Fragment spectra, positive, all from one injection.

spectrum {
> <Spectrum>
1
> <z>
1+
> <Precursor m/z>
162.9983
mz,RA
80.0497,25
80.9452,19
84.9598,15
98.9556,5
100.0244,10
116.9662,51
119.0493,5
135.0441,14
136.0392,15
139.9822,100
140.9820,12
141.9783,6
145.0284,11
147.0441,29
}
Reads as inorganic or metal-containing ion. Confidence 0.80. Retention 1.9 min.

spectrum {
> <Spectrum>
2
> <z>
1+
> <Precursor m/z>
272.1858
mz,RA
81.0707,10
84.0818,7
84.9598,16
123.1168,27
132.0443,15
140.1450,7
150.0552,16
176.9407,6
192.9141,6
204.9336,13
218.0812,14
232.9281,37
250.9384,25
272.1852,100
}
Ion formula probably C14H26NO4+. A better scan would help confirm this. Retention 1.9 min.

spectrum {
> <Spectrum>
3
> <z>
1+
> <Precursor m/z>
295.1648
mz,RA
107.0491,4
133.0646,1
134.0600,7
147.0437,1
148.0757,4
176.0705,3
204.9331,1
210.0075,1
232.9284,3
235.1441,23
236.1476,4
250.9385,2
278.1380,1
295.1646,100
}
Losses from the precursor: C2H4O2 to 235.1441. Tentatively H-Tyr-Leu-OH, CC(C)CC(NC(=O)C(N)Cc1ccc(O)cc1)C(=O)O or a related isomer (C15H22N2O4, [M+H]+). A better scan would help confirm this. Confidence 0.58. Retention 1.8 min.
Possible structures for C15H22N2O4 [M+H]+ (probability): H-Tyr-Leu-OH, CC(C)CC(NC(=O)C(N)Cc1ccc(O)cc1)C(=O)O 5% | H-Tyr-Ile-OH, CCC(C)C(NC(=O)C(N)Cc1ccc(O)cc1)C(=O)O 5% | CCCCC(NC(=O)C(N)Cc1ccc(O)cc1)C(=O)O 3% | something else 87%

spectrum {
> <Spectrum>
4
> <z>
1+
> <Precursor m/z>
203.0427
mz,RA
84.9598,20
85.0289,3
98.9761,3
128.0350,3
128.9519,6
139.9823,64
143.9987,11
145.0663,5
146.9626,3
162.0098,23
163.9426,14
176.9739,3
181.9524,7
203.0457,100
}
Reads as inorganic or metal-containing ion. A better scan would help confirm this. Confidence 0.78. Retention 1.8 min.

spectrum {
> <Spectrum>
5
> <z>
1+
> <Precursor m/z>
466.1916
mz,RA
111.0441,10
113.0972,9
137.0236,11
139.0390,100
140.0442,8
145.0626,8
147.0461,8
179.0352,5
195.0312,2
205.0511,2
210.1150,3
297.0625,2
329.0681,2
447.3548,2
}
Ion formula probably C19H32NO12+. Confidence 0.57. Retention 1.9 min.

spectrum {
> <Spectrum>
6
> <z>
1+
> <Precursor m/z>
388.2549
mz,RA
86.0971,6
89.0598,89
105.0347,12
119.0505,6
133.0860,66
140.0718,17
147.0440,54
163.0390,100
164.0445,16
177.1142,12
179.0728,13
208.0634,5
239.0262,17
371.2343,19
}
Likely Octaethylene glycol, OCCOCCOCCOCCOCCOCCOCCOCCO (C16H34O9, [M+NH4]+). Likely class: Organooxygen compounds. A better scan would help confirm this. Confidence 0.85. Retention 1.9 min.
Possible structures for C16H34O9 [M+NH4]+ (probability): Octaethylene glycol, OCCOCCOCCOCCOCCOCCOCCOCCO 85% | something else 15%

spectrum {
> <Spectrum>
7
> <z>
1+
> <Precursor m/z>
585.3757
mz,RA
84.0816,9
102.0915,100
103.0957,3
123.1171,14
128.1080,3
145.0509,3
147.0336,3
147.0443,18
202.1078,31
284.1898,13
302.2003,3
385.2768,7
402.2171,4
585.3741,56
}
Ion formula probably C30H53N2O9+. Confidence 0.69. Retention 1.9 min.
Possible structures for C30H52N2O9 [M+H]+ (probability): CC1(C)CC(OC(=O)CCC(=O)OC2CC(C)(C)N(CCOC(=O)CCC(=O)O)C(C)(C)C2)CC(C)(C)N1CCO (in silico) 10% | something else 90%

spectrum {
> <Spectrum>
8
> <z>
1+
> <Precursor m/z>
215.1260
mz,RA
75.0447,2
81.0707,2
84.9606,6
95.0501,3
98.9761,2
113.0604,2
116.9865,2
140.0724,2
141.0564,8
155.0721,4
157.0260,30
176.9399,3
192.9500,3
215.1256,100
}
Ion formula probably C9H20NaO4+. Another ion of the same compound would help confirm this. Retention 1.8 min.

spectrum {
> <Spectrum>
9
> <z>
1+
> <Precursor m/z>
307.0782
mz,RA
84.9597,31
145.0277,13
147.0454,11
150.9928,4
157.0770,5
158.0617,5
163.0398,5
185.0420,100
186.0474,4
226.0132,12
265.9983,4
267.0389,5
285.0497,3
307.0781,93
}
Tentatively Benzoyl-beta-D-glucoside, O=C(OC1OC(CO)C(O)C(O)C1O)c1ccccc1 or a related isomer (C13H16O7, [M+Na]+). Another ion of the same compound would help confirm this. Confidence 0.54. Retention 1.8 min.

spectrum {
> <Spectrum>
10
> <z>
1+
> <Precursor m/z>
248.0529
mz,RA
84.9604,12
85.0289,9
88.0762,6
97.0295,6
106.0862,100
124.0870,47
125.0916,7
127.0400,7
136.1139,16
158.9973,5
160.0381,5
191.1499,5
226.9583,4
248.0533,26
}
Composition C10H11NNaO5+; not identified further. Another ion of the same compound would help confirm this. Some main peaks are unassigned, so the spectrum may be mixed. Retention 1.9 min.

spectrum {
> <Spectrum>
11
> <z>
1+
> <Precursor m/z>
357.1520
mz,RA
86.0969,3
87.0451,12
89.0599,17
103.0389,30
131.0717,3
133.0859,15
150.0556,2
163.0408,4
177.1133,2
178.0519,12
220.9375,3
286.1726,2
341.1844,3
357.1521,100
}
Low-mass fragments fit 133.0859 C6H13O3+, 103.0389 C4H7O3+, 89.0599 C4H9O2+. Commonly read as 133.0859 (polyethylene glycol unit), 89.0599 (polyethylene glycol unit), though other structures fit. Formula: undetermined. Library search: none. Retention 1.8 min.

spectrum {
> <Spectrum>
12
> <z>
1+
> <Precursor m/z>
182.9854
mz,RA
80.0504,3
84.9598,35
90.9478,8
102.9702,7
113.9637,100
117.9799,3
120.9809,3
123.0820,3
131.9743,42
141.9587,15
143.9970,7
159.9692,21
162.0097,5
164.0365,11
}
Reads as inorganic or metal-containing ion. Confidence 0.80. Retention 1.9 min.

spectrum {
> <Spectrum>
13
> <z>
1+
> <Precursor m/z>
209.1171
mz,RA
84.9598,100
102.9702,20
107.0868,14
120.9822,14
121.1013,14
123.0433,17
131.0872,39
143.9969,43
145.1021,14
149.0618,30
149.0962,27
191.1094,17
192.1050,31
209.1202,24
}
Losses from the precursor: C2H4O2 to 149.0962, CH2O2 + H2O to 145.1021. Composition C12H17O3+; not identified further. A better scan would help confirm this. Some main peaks are unassigned, so the spectrum may be mixed. Retention 1.8 min.

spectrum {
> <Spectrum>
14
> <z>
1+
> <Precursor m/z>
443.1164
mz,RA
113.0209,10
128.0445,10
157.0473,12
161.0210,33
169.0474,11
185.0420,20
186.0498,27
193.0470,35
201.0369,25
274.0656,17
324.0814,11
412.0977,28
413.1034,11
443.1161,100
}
Ion C17H24NaO12+, likely [M+Na]+ of C17H24O12; structure open. Confidence 0.81. Retention 1.9 min.

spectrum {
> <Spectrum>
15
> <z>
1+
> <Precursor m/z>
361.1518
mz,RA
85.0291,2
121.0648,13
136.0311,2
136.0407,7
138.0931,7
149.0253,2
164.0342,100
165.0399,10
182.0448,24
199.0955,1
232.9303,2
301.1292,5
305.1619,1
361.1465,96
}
Low-mass fragments fit 121.0648 C8H9O+. Candidate ion formulas, none certain: C15H26N2O6P+ (66% of fragment height). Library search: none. Retention 1.8 min.

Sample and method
Organism: Zea mays with Bacillus subtilis
Instrument: Q-Exactive
Study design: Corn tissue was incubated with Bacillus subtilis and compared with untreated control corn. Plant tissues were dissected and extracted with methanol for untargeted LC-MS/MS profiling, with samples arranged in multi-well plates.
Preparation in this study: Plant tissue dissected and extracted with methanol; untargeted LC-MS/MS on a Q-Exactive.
Material: corn plant tissue
Extract: methanol
Treatment: Bacillus subtilis inoculation
Data set: Corn-Bacillus Interaction V
Tags: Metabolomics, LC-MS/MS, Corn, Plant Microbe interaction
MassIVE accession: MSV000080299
